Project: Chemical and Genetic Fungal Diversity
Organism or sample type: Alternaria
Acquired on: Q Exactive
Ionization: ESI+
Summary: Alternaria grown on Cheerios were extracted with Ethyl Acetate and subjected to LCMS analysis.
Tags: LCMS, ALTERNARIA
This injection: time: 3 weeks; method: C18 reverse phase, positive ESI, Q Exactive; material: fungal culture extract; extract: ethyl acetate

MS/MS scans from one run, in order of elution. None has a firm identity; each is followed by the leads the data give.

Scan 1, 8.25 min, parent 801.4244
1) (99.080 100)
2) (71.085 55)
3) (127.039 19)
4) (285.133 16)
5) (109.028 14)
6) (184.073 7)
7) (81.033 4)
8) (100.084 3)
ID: Ion formula probably C40H65O16+. Confidence 0.51.
Peak assignments: 285.133 C14H21O6+; 127.039 C6H7O3+; 109.028 C6H5O2+; 99.080 C6H11O+; 81.033 C5H5O+; 71.085 C5H11+

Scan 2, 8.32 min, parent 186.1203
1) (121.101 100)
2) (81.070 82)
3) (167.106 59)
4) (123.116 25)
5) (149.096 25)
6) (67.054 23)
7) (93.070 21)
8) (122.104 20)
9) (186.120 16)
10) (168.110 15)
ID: Likely formula C10H16O3 ([M+H]+, ion C10H17O3+). What was isolated is the M+1 isotope of that ion. Confidence 0.88.

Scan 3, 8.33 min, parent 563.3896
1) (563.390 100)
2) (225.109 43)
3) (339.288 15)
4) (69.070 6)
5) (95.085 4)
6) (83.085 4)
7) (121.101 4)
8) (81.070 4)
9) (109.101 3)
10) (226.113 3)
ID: By mass alone: 109.101 C8H13+, 95.085 C7H11+, 83.085 C6H11+, 81.070 C6H9+, 69.070 C5H9+.

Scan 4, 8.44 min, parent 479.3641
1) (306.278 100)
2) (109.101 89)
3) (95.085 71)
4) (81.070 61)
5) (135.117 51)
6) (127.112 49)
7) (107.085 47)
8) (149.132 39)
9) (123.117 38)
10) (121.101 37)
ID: By mass alone: 149.132 C11H17+, 135.117 C10H15+, 127.112 C8H15O+, 123.117 C9H15+, 109.101 C8H13+, 107.085 C8H11+, 95.085 C7H11+, 81.070 C6H9+.

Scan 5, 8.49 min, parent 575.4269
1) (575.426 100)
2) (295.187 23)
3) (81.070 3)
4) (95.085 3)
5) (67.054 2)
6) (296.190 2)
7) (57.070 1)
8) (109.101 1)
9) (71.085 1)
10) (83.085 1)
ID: Formula candidates: C33H60NaO6+ (score 0.24, explains 94%). By mass alone: 109.101 C8H13+, 95.085 C7H11+, 81.070 C6H9+, 71.085 C5H11+, 67.054 C5H7+, 57.070 C4H9+.

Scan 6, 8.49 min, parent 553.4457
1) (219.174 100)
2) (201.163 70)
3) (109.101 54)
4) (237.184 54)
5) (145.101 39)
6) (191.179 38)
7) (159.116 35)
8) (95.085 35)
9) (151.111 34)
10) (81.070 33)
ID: Formula candidates: C33H61O6+ (score 0.83, explains 100%). If C33H61O6+: fragment formulas: 237.184 C15H25O2+, 219.174 C15H23O+, 201.163 C15H21+, 191.179 C14H23+, 159.116 C12H15+, 151.111 C10H15O+, 145.101 C11H13+, 109.101 C8H13+, 95.085 C7H11+, 81.070 C6H9+.

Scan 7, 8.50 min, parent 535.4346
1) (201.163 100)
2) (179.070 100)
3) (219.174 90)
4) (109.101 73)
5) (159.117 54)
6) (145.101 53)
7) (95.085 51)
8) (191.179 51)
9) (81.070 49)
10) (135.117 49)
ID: Ion formula probably C33H59O5+. Confidence 0.61.
Peak assignments: 219.174 C15H23O+; 201.163 C15H21+; 191.179 C14H23+; 179.070 C10H11O3+; 159.117 C12H15+; 145.101 C11H13+; 135.117 C10H15+; 109.101 C8H13+; 95.085 C7H11+; 81.070 C6H9+

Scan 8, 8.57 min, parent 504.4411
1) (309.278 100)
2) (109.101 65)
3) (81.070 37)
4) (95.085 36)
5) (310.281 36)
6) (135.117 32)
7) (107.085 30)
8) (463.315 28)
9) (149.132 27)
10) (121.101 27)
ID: Likely formula C32H54O3 ([M+NH4]+, ion C32H58NO3+). Confidence 0.75.
Peak assignments: 309.278 C20H37O2+ loss of C12H21NO; 149.132 C11H17+; 135.117 C10H15+; 109.101 C8H13+; 107.085 C8H11+; 95.085 C7H11+; 81.070 C6H9+

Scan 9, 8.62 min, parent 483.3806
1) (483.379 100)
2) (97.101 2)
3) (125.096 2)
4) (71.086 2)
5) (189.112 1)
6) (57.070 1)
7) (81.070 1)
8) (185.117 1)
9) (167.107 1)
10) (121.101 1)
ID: Ion formula probably C30H52NaO3+. Another ion of the same compound would help confirm this. Confidence 0.53.
Peak assignments: 483.379 C30H52NaO3+ precursor; 185.117 C10H17O3+; 167.107 C10H15O2+; 125.096 C8H13O+; 97.101 C7H13+; 81.070 C6H9+; 71.086 C5H11+; 57.070 C4H9+

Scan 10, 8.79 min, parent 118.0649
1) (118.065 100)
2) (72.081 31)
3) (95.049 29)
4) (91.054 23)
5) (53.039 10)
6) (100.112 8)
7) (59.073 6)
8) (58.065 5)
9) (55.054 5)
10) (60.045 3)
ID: Ion formula probably C8H8N+.

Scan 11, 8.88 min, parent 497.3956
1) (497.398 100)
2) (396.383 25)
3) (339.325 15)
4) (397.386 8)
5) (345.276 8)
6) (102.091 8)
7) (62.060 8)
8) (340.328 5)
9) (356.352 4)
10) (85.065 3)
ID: The ion is C31H54NaO3+. Another ion of the same compound would help confirm this.

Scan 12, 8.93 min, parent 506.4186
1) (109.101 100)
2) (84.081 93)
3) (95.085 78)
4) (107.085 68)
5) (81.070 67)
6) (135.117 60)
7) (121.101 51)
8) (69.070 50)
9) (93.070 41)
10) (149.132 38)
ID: Ion formula probably C31H56NO4+. Confidence 0.76.
Peak assignments: 149.132 C11H17+; 135.117 C10H15+; 109.101 C8H13+; 107.085 C8H11+; 95.085 C7H11+; 93.070 C7H9+; 81.070 C6H9+; 69.070 C5H9+

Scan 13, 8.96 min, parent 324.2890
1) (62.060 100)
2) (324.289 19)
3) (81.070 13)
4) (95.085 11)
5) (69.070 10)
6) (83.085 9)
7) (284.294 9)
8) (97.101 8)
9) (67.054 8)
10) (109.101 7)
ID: Tentatively the lipid NAE 18:2 (C20H37NO2, [M+H]+). Confidence 0.68.
Peak assignments: 324.289 C20H38NO2+ precursor; 109.101 C8H13+; 97.101 C7H13+; 95.085 C7H11+; 83.085 C6H11+; 81.070 C6H9+; 69.070 C5H9+; 67.054 C5H7+; 62.060 C2H8NO+

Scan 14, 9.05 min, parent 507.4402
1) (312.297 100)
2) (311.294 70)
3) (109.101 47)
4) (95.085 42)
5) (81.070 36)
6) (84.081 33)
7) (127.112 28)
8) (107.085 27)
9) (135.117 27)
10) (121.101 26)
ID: By mass alone: 135.117 C10H15+, 127.112 C8H15O+, 109.101 C8H13+, 107.085 C8H11+, 95.085 C7H11+, 84.081 C5H10N+, 81.070 C6H9+. Commonly read as 84.081 (lysine or pipecolate immonium), though other structures fit.

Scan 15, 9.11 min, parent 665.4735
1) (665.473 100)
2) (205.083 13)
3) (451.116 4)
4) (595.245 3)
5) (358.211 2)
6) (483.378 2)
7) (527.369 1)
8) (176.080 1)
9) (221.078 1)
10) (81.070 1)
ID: Likely formula C40H66O6 ([M+Na]+, ion C40H66NaO6+). Another ion of the same compound would help confirm this. Confidence 0.73.
Peak assignments: 665.473 C40H66NaO6+ precursor; 527.369 C31H52NaO5+ loss of C9H14O; 358.211 C20H31NaO4+•; 221.078 C10H14NaO4+; 205.083 C10H14NaO3+; 81.070 C6H9+
